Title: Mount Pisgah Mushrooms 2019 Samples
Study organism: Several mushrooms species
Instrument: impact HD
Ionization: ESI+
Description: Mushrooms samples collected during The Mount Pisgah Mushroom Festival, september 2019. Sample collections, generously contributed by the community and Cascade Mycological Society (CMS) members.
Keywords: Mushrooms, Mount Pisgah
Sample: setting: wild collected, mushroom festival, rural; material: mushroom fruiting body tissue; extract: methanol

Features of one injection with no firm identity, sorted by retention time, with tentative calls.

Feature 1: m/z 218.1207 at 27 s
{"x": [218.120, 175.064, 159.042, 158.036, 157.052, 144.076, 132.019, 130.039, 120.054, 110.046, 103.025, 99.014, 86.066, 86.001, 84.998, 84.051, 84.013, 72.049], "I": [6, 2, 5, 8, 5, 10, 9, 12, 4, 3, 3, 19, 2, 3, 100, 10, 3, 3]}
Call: Not annotated.

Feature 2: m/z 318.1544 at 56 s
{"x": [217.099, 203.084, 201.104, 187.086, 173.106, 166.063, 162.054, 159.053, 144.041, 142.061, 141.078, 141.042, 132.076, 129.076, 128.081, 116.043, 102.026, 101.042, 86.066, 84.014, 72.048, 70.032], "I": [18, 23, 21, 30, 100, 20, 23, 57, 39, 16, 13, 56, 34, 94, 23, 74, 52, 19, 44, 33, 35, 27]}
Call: Low-mass fragments fit 128.081 C5H10N3O+.

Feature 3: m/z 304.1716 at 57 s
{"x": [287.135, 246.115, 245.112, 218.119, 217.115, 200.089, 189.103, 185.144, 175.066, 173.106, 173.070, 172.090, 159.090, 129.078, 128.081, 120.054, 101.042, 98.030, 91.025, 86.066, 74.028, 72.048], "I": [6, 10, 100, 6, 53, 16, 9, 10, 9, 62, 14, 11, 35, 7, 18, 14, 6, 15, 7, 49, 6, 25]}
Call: Unknown.

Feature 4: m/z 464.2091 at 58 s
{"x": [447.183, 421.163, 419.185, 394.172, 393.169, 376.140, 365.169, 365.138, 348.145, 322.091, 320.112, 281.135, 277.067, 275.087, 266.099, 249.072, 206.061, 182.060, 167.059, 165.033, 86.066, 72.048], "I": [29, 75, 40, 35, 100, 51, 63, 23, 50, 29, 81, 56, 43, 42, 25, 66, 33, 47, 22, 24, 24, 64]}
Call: Losses from the precursor: NH3 to 447.183, CH3NO to 419.185.

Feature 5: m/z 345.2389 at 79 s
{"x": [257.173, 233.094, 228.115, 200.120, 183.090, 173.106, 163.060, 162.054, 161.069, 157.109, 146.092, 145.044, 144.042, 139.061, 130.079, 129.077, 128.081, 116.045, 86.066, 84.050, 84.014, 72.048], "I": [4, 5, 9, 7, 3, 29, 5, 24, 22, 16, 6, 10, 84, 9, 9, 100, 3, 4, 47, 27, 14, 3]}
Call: Unassigned.

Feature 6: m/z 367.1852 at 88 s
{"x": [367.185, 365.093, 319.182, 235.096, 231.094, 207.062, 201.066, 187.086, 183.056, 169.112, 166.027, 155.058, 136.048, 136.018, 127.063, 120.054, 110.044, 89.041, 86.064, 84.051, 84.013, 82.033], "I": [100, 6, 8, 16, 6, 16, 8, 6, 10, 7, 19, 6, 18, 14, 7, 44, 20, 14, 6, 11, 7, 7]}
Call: Losses from the precursor: CH4S to 319.182.

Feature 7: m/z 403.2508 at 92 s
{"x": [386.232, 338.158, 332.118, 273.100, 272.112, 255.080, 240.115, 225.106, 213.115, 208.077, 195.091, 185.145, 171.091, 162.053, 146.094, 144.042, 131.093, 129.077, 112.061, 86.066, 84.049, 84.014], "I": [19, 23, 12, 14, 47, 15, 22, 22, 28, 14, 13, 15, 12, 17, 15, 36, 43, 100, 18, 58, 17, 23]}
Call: Low-mass fragments fit 171.091 C11H11N2+.

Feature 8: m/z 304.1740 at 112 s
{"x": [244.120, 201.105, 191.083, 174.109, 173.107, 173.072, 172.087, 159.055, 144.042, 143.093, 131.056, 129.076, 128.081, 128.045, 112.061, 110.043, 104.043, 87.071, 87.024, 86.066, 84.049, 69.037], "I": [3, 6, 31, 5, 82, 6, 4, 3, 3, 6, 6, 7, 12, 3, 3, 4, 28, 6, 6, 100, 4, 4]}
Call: Low-mass fragments fit 128.081 C5H10N3O+.

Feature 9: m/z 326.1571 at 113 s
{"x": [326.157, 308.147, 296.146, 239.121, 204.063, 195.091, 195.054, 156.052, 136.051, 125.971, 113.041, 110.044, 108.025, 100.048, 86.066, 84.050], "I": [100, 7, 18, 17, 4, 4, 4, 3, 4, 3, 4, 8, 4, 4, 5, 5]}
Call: Losses from the precursor: H2O to 308.147, CH2O to 296.146.

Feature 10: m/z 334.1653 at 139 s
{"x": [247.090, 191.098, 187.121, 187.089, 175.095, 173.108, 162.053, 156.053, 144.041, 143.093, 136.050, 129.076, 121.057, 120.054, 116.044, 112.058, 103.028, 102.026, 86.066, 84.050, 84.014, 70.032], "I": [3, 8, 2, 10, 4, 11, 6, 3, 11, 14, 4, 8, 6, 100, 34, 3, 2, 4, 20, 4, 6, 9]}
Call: Ion formula probably C18H24NO5+. Some main peaks are unassigned, so the spectrum may be mixed.

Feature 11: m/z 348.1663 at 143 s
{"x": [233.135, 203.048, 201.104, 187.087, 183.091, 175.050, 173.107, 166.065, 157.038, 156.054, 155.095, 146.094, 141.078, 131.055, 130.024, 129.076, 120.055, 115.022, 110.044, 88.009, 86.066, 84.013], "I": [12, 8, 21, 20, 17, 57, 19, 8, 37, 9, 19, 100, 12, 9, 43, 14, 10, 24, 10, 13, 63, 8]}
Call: Low-mass fragments fit 173.107 C11H13N2+.

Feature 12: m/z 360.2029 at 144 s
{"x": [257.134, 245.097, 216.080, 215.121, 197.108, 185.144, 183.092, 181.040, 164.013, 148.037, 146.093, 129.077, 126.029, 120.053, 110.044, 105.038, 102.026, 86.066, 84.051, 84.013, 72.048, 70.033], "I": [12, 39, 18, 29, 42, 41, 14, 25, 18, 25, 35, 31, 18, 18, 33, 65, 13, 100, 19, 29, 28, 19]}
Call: No annotation.

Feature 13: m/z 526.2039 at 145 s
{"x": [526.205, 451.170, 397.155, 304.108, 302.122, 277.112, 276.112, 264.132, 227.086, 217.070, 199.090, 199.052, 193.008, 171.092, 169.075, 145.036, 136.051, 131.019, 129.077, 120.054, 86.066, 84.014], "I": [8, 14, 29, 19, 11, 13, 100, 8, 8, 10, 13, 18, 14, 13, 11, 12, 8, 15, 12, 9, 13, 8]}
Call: Losses from the precursor: C2H5NO2 to 451.170. Low-mass fragments fit 171.092 C11H11N2+.

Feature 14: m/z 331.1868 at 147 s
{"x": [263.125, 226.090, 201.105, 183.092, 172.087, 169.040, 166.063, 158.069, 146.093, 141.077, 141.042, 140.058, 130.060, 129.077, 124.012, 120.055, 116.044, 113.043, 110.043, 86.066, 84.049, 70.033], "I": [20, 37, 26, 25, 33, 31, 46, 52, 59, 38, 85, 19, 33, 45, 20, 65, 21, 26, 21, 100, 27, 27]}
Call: Losses from the precursor: C5H8 to 263.125.

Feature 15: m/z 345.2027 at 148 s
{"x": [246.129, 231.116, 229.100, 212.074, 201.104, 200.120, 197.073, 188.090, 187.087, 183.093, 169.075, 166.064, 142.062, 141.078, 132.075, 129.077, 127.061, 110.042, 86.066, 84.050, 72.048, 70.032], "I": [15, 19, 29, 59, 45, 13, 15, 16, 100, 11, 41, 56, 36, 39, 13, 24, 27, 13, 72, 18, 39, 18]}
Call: No annotation.

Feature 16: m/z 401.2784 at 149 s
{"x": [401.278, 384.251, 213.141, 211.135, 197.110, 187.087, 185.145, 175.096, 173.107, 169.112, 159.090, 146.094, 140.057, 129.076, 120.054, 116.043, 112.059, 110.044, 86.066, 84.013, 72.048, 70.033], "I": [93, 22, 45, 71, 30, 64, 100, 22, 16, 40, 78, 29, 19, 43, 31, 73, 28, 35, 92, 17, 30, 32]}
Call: Losses from the precursor: NH3 to 384.251. Low-mass fragments fit 173.107 C11H13N2+.

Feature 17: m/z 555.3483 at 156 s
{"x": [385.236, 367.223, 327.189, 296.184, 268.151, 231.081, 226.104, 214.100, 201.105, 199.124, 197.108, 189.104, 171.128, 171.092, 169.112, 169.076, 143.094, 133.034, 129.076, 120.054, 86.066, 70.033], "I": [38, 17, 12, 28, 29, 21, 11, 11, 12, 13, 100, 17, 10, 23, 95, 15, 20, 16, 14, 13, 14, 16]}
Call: Low-mass fragments fit 171.092 C11H11N2+.

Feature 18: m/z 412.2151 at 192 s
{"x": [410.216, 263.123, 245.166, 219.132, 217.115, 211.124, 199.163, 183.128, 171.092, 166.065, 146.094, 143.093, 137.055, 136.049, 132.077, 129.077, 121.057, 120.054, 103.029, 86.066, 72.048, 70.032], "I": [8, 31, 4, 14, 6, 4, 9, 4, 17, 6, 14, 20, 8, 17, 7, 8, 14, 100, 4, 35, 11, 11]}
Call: Low-mass fragments fit 171.092 C11H11N2+, 143.093 C5H11N4O+.

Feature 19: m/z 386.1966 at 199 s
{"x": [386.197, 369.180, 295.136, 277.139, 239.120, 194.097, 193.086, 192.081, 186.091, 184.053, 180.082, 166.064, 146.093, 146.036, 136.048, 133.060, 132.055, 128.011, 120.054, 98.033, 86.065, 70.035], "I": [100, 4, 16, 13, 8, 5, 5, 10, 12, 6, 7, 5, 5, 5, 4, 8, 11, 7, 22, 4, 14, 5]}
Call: Ion formula probably C22H28NO5+.

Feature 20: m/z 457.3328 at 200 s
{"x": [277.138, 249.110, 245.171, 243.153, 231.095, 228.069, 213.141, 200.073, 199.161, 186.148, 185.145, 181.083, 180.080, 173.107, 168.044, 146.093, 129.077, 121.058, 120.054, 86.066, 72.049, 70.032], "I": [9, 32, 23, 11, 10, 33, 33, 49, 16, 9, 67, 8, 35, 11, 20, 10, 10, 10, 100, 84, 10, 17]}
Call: Low-mass fragments fit 173.107 C11H13N2+.

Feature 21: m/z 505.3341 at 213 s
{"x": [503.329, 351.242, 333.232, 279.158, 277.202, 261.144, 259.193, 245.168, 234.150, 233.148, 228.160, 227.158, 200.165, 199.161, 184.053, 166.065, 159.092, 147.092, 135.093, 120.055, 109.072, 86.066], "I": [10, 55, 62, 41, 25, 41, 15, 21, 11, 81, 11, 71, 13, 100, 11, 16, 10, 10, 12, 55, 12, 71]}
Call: Not annotated.

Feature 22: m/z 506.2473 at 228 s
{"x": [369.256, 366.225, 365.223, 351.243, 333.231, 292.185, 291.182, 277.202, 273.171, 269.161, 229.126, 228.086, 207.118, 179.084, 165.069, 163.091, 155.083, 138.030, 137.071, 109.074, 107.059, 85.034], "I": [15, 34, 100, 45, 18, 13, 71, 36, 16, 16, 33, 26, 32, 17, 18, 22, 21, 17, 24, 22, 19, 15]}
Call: Low-mass fragments fit 138.030 C5H4N3O2+, 137.071 C7H9N2O+.
